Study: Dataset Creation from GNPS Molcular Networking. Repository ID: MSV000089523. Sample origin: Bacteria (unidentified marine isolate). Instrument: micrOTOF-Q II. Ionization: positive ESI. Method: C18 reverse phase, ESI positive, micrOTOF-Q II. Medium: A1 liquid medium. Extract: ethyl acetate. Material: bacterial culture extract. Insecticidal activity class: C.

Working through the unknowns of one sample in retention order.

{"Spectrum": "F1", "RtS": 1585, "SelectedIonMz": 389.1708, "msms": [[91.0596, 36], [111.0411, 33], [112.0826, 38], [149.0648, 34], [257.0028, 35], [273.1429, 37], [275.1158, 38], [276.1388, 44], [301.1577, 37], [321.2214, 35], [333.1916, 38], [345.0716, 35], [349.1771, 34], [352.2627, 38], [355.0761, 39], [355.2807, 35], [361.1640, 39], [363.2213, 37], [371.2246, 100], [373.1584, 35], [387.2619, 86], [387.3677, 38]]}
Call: No confident formula. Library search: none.

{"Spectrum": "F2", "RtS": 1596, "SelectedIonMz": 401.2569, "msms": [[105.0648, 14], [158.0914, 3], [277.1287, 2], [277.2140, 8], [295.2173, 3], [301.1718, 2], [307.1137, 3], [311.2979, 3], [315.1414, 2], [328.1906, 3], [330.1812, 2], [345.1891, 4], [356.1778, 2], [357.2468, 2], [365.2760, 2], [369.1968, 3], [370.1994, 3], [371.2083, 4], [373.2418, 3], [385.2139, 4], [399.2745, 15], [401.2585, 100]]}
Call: Mass differences fit HCl to 365.2760, C4H8 to 345.1891. No confident formula. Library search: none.

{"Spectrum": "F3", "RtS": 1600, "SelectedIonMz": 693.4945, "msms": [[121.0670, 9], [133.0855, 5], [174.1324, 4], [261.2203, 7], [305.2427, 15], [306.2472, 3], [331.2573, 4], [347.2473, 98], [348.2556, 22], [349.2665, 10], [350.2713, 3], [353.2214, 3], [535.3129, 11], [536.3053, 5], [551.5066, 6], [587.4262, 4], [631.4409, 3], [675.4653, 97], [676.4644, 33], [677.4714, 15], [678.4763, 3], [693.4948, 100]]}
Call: Mass differences fit NH3 to 676.4644. Candidate ion formulas, none certain: C41H65N4O5+ (score 0.25, explains 93%). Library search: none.
